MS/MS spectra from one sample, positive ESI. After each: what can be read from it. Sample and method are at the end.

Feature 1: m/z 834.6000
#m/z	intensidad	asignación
146.9820	41.5	C2H5NaO4P+
184.0732	5.0
491.2541	2.6
629.5514	22.7	C41H73O4+
651.5327	100.0
775.5250	61.1	C43H77NaO8P+ (C3H9N lost)
834.5996	37.4	precursor
Assignment: Best ion formula, uncertain: C46H86NNaO8P+. Class: Glycerophospholipids. Confidence 0.59. RT = 21.3 min

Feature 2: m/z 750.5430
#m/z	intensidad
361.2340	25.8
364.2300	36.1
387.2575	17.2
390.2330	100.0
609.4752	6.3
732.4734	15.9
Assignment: A weak lead: PE 38:4, C43H78NO8P, [M+H-H2O]+. A better scan would help confirm this. Confidence 0.65. RT = 20.2 min

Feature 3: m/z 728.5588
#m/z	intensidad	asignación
337.1744	24.4
390.1863	4.3
392.1826	100.0	C17H31NO7P+
710.4456	11.5
Assignment: Likely formula C41H78NO7P ([M+H]+, ion C41H79NO7P+). Class: Glycerophospholipids. A better scan would help confirm this. Confidence 0.79. RT = 22.1 min

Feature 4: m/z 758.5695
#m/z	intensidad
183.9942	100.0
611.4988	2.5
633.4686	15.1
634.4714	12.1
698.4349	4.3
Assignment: Best ion formula, uncertain: C42H81NO8P+. A better scan would help confirm this. Confidence 0.70. RT = 20.1 min

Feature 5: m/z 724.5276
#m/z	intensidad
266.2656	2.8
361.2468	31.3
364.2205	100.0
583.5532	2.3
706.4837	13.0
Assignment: Probably PE 36:3, C41H76NO8P, as [M+H-H2O]+. A better scan would help confirm this. Confidence 0.74. RT = 20.2 min

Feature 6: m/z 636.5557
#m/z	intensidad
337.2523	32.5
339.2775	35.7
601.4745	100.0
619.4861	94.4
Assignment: Ion formula C39H74NO5+; adduct and structure open. A better scan would help confirm this. Much of the strong signal is not assigned to this ion. RT = 22.3 min

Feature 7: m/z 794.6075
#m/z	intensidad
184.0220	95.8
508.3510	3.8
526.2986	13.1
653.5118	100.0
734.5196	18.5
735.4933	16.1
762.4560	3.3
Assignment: Best ion formula, uncertain: C46H85NO7P+. A better scan would help confirm this. Much of the strong signal is not assigned to this ion. RT = 21.6 min

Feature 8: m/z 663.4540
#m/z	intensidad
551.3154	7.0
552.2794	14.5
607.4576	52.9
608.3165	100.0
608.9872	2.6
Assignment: Best ion formula, uncertain: C42H64O4P+. A better scan would help confirm this. Much of the strong signal is not assigned to this ion. RT = 21.6 min

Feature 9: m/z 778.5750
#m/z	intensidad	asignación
294.3098	2.4
361.2546	13.4
387.2989	43.1
389.2887	2.5
390.3019	5.9	C24H40NO3+
392.2836	100.0
418.2910	57.2
637.5105	28.3
734.4937	2.6
760.5380	18.9	C45H77O7P+•
Assignment: Best ion formula, uncertain: C45H81NO7P+. A better scan would help confirm this. Confidence 0.69. RT = 21.8 min

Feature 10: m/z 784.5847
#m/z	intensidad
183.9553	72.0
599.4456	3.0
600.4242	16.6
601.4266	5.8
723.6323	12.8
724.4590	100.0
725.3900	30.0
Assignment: Best ion formula, uncertain: C44H83NO8P+. Much of the strong signal is not assigned to this ion. RT = 20.3 min

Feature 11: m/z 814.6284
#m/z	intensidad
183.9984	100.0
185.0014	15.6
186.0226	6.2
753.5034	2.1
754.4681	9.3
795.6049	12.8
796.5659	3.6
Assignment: Best ion formula, uncertain: C46H89NO8P+. A better scan would help confirm this. RT = 22.1 min

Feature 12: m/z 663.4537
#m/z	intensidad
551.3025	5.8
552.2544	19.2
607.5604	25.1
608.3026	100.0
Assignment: Ion formula C42H64O4P+; adduct and structure open. A better scan would help confirm this. Much of the strong signal is not assigned to this ion. RT = 21.1 min

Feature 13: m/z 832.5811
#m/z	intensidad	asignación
146.9821	38.3	C2H5NaO4P+
341.3056	7.4	C21H41O3+
489.2383	4.5	C25H39NaO6P+
627.5356	15.0	C41H71O4+
649.5175	100.0
650.5288	2.1
773.5098	17.8	C43H75NaO8P+ (C3H9N lost)
832.5838	4.8	precursor
Assignment: A weak lead: PC 38:4, C46H84NO8P, [M+Na]+. Confidence 0.50. RT = 20.6 min

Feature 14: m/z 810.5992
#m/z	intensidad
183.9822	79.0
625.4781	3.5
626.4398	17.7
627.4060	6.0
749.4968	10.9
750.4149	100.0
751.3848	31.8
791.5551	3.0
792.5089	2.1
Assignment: Best ion formula, uncertain: C46H85NO8P+. Much of the strong signal is not assigned to this ion. RT = 20.9 min

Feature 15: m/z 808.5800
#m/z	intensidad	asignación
146.9821	68.5	C2H5NaO4P+
184.0737	48.0
465.2388	4.1	C23H39NaO6P+
603.5358	33.6	C39H71O4+
604.5392	6.4
625.5173	100.0
626.5219	17.4
749.5104	55.2	C41H75NaO8P+ (C3H9N lost)
750.5156	10.5
808.5848	31.0	precursor
Assignment: Ion formula C44H84NNaO8P+; adduct and structure open. Class: Glycerophospholipids. Confidence 0.95. RT = 21.0 min

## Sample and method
MS platform: LTQ Velos ETD
Study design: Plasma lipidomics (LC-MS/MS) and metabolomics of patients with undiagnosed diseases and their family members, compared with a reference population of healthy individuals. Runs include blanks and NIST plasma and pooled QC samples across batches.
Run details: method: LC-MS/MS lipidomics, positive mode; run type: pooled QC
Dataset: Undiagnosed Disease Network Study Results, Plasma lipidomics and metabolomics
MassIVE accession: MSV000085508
